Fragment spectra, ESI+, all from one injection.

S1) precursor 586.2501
mz[75.0448] = 2; mz[85.0291] = 3; mz[91.0548] = 4; mz[93.0341] = 10 C6H5O+; mz[93.0706] = 3; mz[103.0548] = 3; mz[105.0704] = 3; mz[106.0418] = 14 C7H6O+•; mz[121.0652] = 19 C8H9O+; mz[125.0601] = 7 C7H9O2+; mz[133.0288] = 3; mz[133.0650] = 3; mz[137.0599] = 3; mz[139.0757] = 2; mz[149.0600] = 36 C9H9O2+; mz[150.0631] = 3; mz[151.0756] = 2; mz[153.0913] = 11 C9H13O2+; mz[161.0600] = 5 C10H9O2+; mz[163.0757] = 2; mz[177.0549] = 20 C10H9O3+; mz[178.0586] = 2; mz[181.0863] = 19 C10H13O3+; mz[191.0706] = 14 C11H11O3+; mz[193.0862] = 7 C11H13O3+; mz[209.0812] = 100 C11H13O4+; mz[210.0845] = 12
Call: Tentatively Citrusin B, COc1cc(C(O)C(CO)Oc2c(OC)cc(C=CCO)cc2OC)ccc1OC1OC(CO)C(O)C(O)C1O or a related isomer (C27H36O13, [M+NH4]+). RT 8.5 min.
Structure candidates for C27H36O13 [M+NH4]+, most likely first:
- Citrusin B, COc1cc(C(O)C(CO)Oc2c(OC)cc(C=CCO)cc2OC)ccc1OC1OC(CO)C(O)C(O)C1O 0.30
- Guaiacylglycerol beta-sinapyl ether 7-O-glucoside, COc1cc(C(OC2OC(CO)C(O)C(O)C2O)C(CO)Oc2c(OC)cc(C=CCO)cc2OC)ccc1O 0.11
- COc1cc(C(O)C(CO)Oc2c(OC)cc(C=CCOC3OC(CO)C(O)C(O)C3O)cc2OC)ccc1O 0.03
- none of these 0.56

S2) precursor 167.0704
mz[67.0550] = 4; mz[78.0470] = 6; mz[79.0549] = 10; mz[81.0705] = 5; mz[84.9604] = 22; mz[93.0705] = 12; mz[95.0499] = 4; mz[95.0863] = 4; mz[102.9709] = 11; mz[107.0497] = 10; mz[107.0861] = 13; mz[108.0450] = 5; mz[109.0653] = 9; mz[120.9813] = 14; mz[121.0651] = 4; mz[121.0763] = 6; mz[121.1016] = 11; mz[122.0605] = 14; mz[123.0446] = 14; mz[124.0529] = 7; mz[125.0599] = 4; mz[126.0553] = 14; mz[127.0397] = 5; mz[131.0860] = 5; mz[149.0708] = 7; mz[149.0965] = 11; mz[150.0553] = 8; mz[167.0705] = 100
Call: Composition C9H11O3+; not identified further. RT 8.5 min.

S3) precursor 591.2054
mz[70.0659] = 1; mz[175.0369] = 6 C8H8NaO3+; mz[185.0428] = 2 C6H10NaO5+; mz[217.0473] = 3 C10H10NaO4+; mz[219.0635] = 5 C10H12NaO4+; mz[232.0710] = 33 C11H13NaO4+•; mz[233.0749] = 4; mz[351.1056] = 15 C15H20NaO8+; mz[352.1084] = 3; mz[363.1073] = 1; mz[365.1213] = 15 C16H22NaO8+; mz[366.1245] = 3; mz[381.1191] = 1; mz[429.1527] = 7 C21H26NaO8+; mz[430.1579] = 2; mz[591.2068] = 100 C27H36NaO13+ precursor
Call: Tentatively Citrusin B, COc1cc(C(O)C(CO)Oc2c(OC)cc(C=CCO)cc2OC)ccc1OC1OC(CO)C(O)C(O)C1O or a related isomer (C27H36O13, [M+Na]+). Likely class: Lignan glycosides. RT 8.5 min.
Structure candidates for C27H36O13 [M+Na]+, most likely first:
- Citrusin B, COc1cc(C(O)C(CO)Oc2c(OC)cc(C=CCO)cc2OC)ccc1OC1OC(CO)C(O)C(O)C1O 0.59
- none of these 0.41

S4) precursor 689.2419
mz[107.0494] = 2; mz[205.0476] = 90 C9H10NaO4+; mz[206.0512] = 8; mz[218.0553] = 9 C10H11NaO4+•; mz[219.0608] = 2; mz[232.0709] = 7; mz[249.0746] = 2; mz[279.0845] = 10 C12H16NaO6+; mz[415.1373] = 10 C20H24NaO8+; mz[416.1431] = 3; mz[429.1529] = 15 C21H26NaO8+; mz[430.1561] = 3; mz[689.2432] = 100 C32H42NaO15+ precursor
Call: Likely formula C32H42O15 ([M+Na]+, ion C32H42NaO15+). RT 8.5 min.
Structure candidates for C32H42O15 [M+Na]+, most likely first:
- COc1cc(C(O)C(CO)Oc2c(OC)cc(C(O)C(CO)Oc3c(OC)cc(C(O)C(O)CO)cc3OC)cc2OC)ccc1O (in silico) 0.13
- none of these 0.87

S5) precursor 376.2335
mz[69.0342] = 7 C4H5O+; mz[81.0341] = 7 C5H5O+; mz[84.0814] = 100; mz[85.0291] = 16 C4H5O2+; mz[91.0551] = 9 C7H7+; mz[93.0708] = 19 C7H9+; mz[95.0861] = 45 C7H11+; mz[97.0292] = 7 C5H5O2+; mz[107.0496] = 54 C7H7O+; mz[108.0451] = 10; mz[109.0291] = 9 C6H5O2+; mz[109.0657] = 7 C7H9O+; mz[116.0711] = 6; mz[120.0816] = 10; mz[126.0554] = 17; mz[127.0396] = 10 C6H7O3+; mz[137.0600] = 56 C8H9O2+; mz[138.0917] = 6; mz[144.1025] = 39; mz[145.0495] = 7 C6H9O4+; mz[151.0395] = 6 C8H7O3+; mz[151.0762] = 8 C9H11O2+; mz[151.1122] = 7 C10H15O+; mz[167.0705] = 7 C9H11O3+; mz[181.0498] = 15 C9H9O4+; mz[330.1339] = 18; mz[359.1250] = 8; mz[376.2338] = 87 C18H34NO7+ precursor
Call: Ion formula probably C18H34NO7+. This spectrum alone may not be enough to confirm it. RT 8.5 min.

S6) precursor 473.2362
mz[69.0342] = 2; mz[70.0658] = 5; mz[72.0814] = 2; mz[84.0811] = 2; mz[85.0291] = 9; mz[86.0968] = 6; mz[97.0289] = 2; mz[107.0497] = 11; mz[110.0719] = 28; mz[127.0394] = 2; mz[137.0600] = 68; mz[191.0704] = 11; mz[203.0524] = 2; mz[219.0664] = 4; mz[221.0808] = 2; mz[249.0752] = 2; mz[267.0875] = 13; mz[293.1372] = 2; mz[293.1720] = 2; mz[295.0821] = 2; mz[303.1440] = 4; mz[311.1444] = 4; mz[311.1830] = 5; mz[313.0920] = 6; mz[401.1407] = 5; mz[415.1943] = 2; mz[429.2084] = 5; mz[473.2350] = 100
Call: Low-mass fragments fit 110.0719 C5H8N3+, 107.0497 C7H7O+, 86.0968 C5H12N+, 85.0291 C4H5O2+, 70.0658 C4H8N+. Possible markers: 110.0719 (histidine immonium). RT 8.5 min.

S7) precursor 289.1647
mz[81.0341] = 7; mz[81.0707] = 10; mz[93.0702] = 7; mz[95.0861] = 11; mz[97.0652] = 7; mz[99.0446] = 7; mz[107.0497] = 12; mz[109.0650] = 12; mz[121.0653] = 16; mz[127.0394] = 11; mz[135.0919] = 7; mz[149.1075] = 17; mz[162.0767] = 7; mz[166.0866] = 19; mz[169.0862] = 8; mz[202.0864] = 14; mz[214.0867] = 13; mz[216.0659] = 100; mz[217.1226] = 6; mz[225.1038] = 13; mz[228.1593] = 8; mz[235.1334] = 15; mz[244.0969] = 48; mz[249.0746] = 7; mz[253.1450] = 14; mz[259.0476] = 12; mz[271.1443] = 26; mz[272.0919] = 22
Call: Precursor loses 2 H2O to 253.1450, 3 H2O to 235.1334. Low-mass fragments fit 149.1075 C9H13N2+, 135.0919 C8H11N2+, 127.0394 C6H7O3+, 109.0650 C7H9O+, 99.0446 C5H7O2+, 97.0652 C6H9O+, 95.0861 C7H11+, 93.0702 C7H9+, 81.0707 C6H9+, 81.0341 C5H5O+. RT 8.5 min.

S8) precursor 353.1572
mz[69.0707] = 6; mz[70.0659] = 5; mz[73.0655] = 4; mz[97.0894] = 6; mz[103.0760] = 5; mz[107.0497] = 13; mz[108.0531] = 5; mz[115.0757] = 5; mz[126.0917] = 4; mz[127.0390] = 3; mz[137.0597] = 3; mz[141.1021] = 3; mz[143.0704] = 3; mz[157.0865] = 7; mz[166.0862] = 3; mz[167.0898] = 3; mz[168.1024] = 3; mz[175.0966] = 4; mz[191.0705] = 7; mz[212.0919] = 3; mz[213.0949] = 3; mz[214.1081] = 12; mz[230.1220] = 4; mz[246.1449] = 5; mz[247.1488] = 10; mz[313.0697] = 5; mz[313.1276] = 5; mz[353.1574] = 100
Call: Low-mass fragments fit 157.0865 C8H13O3+, 143.0704 C7H11O3+, 126.0917 C7H12NO+, 115.0757 C6H11O2+, 107.0497 C7H7O+, 103.0760 C5H11O2+, 73.0655 C4H9O+, 70.0659 C4H8N+. Possible markers: 70.0659 (proline immonium). RT 8.6 min.

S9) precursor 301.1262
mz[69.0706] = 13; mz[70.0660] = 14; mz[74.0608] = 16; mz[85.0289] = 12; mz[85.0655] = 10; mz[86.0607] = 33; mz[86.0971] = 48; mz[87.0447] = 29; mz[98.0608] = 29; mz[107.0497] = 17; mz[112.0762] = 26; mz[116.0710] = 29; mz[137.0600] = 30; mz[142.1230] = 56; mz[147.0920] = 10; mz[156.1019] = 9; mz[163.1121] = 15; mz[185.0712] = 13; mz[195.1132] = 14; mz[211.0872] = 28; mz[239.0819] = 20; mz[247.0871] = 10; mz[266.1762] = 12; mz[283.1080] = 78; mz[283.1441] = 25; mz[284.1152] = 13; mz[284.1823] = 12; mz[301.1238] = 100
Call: Low-mass fragments fit 163.1121 C11H15O+, 147.0920 C9H11N2+, 142.1230 C8H16NO+, 116.0710 C5H10NO2+, 112.0762 C6H10NO+, 107.0497 C7H7O+, 98.0608 C5H8NO+, 87.0447 C4H7O2+, 86.0971 C5H12N+, 86.0607 C4H8NO+, 85.0655 C5H9O+, 85.0289 C4H5O2+, 74.0608 C3H8NO+, 69.0706 C5H9+. Possible markers: 86.0971 (leucine or isoleucine immonium). RT 8.6 min.

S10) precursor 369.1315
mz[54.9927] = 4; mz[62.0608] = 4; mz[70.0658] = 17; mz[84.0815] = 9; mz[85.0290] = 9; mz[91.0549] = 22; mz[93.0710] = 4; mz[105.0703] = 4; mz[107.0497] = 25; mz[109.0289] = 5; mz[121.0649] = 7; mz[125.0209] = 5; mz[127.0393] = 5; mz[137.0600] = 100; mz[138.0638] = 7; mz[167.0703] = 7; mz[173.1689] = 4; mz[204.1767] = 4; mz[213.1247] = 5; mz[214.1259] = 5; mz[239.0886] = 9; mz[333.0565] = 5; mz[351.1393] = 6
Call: Low-mass fragments fit 121.0649 C8H9O+, 107.0497 C7H7O+, 91.0549 C7H7+, 85.0290 C4H5O2+, 84.0815 C5H10N+, 70.0658 C4H8N+. Possible markers: 91.0549 (benzyl or tropylium), 70.0658 (proline immonium). RT 8.6 min.

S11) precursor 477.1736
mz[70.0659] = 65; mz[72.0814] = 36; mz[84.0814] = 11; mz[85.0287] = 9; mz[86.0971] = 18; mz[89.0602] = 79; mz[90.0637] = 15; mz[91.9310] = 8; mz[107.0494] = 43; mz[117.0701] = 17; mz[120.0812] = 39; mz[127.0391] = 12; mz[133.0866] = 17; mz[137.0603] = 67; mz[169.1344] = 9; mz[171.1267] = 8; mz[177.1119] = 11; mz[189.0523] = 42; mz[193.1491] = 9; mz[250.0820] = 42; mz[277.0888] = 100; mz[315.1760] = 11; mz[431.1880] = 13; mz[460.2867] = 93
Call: Low-mass fragments fit 169.1344 C9H17N2O+, 137.0603 C8H9O2+, 133.0866 C6H13O3+, 127.0391 C6H7O3+, 120.0812 C8H10N+, 117.0701 C9H9+, 107.0494 C7H7O+, 89.0602 C4H9O2+, 86.0971 C5H12N+, 85.0287 C4H5O2+, 84.0814 C5H10N+, 72.0814 C4H10N+, 70.0659 C4H8N+. Possible markers: 133.0866 (polyethylene glycol unit), 120.0812 (phenylalanine immonium), 89.0602 (polyethylene glycol unit). RT 8.6 min.

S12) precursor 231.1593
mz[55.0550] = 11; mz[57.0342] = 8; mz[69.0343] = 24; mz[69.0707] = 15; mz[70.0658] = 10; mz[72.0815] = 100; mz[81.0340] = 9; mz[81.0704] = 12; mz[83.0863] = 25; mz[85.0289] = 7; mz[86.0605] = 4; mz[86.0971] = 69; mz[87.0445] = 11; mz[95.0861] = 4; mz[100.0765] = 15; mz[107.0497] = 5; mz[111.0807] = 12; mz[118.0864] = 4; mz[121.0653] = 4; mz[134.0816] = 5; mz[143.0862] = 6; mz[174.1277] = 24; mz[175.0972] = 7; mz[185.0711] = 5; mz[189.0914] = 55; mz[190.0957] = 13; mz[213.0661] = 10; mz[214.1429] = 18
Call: Low-mass fragments fit 111.0807 C7H11O+, 87.0445 C4H7O2+, 86.0971 C5H12N+, 85.0289 C4H5O2+, 83.0863 C6H11+, 81.0704 C6H9+, 72.0815 C4H10N+, 70.0658 C4H8N+. Possible markers: 86.0971 (leucine or isoleucine immonium). RT 8.6 min.

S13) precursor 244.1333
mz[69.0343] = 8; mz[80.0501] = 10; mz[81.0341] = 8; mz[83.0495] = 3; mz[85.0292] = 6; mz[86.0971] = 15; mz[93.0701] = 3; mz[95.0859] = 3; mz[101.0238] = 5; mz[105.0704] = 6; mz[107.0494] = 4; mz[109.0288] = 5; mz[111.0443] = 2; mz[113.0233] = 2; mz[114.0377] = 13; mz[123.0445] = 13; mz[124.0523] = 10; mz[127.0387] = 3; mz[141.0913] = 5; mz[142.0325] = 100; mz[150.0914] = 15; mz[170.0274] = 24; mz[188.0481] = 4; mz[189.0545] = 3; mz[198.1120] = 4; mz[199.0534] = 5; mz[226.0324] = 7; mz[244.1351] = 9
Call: Low-mass fragments fit 123.0445 C7H7O2+, 105.0704 C8H9+, 86.0971 C5H12N+, 85.0292 C4H5O2+, 81.0341 C5H5O+, 80.0501 C5H6N+. RT 8.6 min.

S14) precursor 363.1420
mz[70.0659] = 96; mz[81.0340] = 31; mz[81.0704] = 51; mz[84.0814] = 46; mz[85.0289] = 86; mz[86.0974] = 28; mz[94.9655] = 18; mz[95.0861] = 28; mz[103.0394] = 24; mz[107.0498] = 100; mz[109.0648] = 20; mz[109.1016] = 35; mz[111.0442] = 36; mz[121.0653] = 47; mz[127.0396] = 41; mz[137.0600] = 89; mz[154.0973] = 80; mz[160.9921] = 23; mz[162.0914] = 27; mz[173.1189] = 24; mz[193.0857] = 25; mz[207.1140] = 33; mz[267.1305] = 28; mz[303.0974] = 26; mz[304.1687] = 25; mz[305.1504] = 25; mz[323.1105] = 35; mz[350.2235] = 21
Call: Low-mass fragments fit 127.0396 C6H7O3+, 121.0653 C8H9O+, 111.0442 C6H7O2+, 109.1016 C8H13+, 107.0498 C7H7O+, 103.0394 C4H7O3+, 95.0861 C7H11+, 85.0289 C4H5O2+, 84.0814 C5H10N+, 81.0704 C6H9+, 81.0340 C5H5O+. Possible markers: 84.0814 (lysine or pipecolate immonium). RT 8.6 min.

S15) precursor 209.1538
mz[83.0498] = 25 C5H7O+; mz[91.0548] = 31 C7H7+; mz[93.0342] = 19 C6H5O+; mz[93.0706] = 36 C7H9+; mz[95.0498] = 14 C6H7O+; mz[103.0548] = 19 C8H7+; mz[106.0419] = 32 C7H6O+•; mz[107.0862] = 18 C8H11+; mz[111.0445] = 15 C6H7O2+ loss of C7H14; mz[121.0653] = 76 C8H9O+ loss of C5H12O; mz[125.0599] = 16 C7H9O2+ loss of C6H12; mz[125.0965] = 20 C8H13O+ loss of C5H8O; mz[148.0522] = 33; mz[149.0603] = 98; mz[149.0964] = 24 C10H13O+ loss of C3H8O; mz[150.0642] = 19; mz[151.1120] = 26 C10H15O+ loss of C3H6O; mz[153.0914] = 20 C9H13O2+ loss of C4H8; mz[154.0630] = 24; mz[167.0706] = 100; mz[167.1433] = 23 C11H19O+ loss of C2H2O; mz[177.0550] = 74; mz[178.0586] = 18; mz[181.0866] = 22; mz[182.0942] = 46; mz[191.1434] = 14 C13H19O+ loss of H2O; mz[194.0577] = 42; mz[209.1535] = 35 C13H21O2+ precursor
Call: Composition C13H21O2+; not identified further. A better scan would help confirm this. RT 8.6 min.

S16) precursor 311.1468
mz[73.0292] = 50 C3H5O2+; mz[89.0604] = 14 C4H9O2+; mz[107.0498] = 2; mz[130.0656] = 1; mz[133.0865] = 8 C6H13O3+; mz[137.0603] = 2 C8H9O2+; mz[177.0556] = 2; mz[177.1129] = 2; mz[188.0713] = 2; mz[223.0943] = 6 C10H16NaO4+ loss of C4H8O2; mz[224.0995] = 1; mz[239.1494] = 24 C10H23O6+ loss of C4HNa; mz[267.1423] = 12; mz[293.1369] = 2; mz[295.1392] = 2; mz[311.1476] = 100 C14H24NaO6+ precursor
Call: Ion formula probably C14H24NaO6+. RT 8.6 min.

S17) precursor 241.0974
mz[81.0342] = 4 C5H5O+; mz[93.0374] = 3; mz[163.0092] = 5; mz[181.0763] = 17 C12H9N2+ loss of C2H4O2; mz[182.0810] = 4; mz[195.0920] = 16 C13H11N2+ loss of CH2O2; mz[196.0961] = 3; mz[209.0146] = 6; mz[223.0870] = 90 C14H11N2O+ loss of H2O; mz[224.0381] = 41; mz[224.0903] = 20; mz[241.0977] = 100 C14H13N2O2+ precursor
Call: Tentatively O=C(O)CCc1nccc2c1[nH]c1ccccc12 (C14H12N2O2, [M+H]+). Likely class: Harmala alkaloids. RT 8.6 min.
Structure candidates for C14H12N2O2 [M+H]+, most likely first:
- O=C(O)CCc1nccc2c1[nH]c1ccccc12 0.51
- 1-[3-(hydroxymethyl)-9H-pyrido[3,4-b]indol-1-yl]ethanone, CC(=O)c1nc(CO)cc2c1[nH]c1ccccc12 0.08
- 3-(5H-pyrido[4,3-b]indol-6-yl)propanoic acid, O=C(O)CCc1cccc2c1[nH]c1ccncc12 0.03
- none of these 0.38

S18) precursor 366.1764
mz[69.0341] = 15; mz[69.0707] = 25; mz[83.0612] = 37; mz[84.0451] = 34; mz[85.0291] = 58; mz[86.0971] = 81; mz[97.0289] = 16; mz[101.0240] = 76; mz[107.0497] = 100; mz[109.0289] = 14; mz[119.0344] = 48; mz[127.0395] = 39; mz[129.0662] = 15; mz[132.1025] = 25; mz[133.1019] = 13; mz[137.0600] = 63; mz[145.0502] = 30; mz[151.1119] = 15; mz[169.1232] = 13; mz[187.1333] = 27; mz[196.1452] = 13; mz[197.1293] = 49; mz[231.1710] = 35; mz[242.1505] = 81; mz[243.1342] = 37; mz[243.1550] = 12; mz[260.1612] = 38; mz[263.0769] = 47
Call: Low-mass fragments fit 169.1232 C10H17O2+, 151.1119 C10H15O+, 145.0502 C6H9O4+, 133.1019 C10H13+, 132.1025 C6H14NO2+, 129.0662 C5H9N2O2+, 127.0395 C6H7O3+, 119.0344 C4H7O4+, 109.0289 C6H5O2+, 107.0497 C7H7O+, 101.0240 C4H5O3+, 97.0289 C5H5O2+, 86.0971 C5H12N+, 85.0291 C4H5O2+, 84.0451 C4H6NO+, 83.0612 C4H7N2+, 69.0341 C4H5O+. Possible markers: 86.0971 (leucine or isoleucine immonium), 84.0451 (glutamate or glutamine fragment). RT 8.6 min.

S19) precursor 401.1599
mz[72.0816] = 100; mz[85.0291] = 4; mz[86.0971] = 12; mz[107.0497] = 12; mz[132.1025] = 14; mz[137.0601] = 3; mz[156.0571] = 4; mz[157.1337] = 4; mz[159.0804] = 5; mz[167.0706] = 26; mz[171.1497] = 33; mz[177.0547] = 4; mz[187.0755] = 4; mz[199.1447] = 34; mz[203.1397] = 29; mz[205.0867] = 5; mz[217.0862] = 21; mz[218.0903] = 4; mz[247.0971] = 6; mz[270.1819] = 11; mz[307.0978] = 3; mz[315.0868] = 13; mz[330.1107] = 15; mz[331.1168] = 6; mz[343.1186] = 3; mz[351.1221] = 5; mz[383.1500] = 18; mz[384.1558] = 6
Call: Precursor loses H2O to 383.1500. Low-mass fragments fit 171.1497 C9H19N2O+, 132.1025 C6H14NO2+, 107.0497 C7H7O+, 86.0971 C5H12N+. RT 8.6 min.

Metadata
Species: Cyrtopodium glutiniferum
MS platform: Q Exactive Plus
Preparation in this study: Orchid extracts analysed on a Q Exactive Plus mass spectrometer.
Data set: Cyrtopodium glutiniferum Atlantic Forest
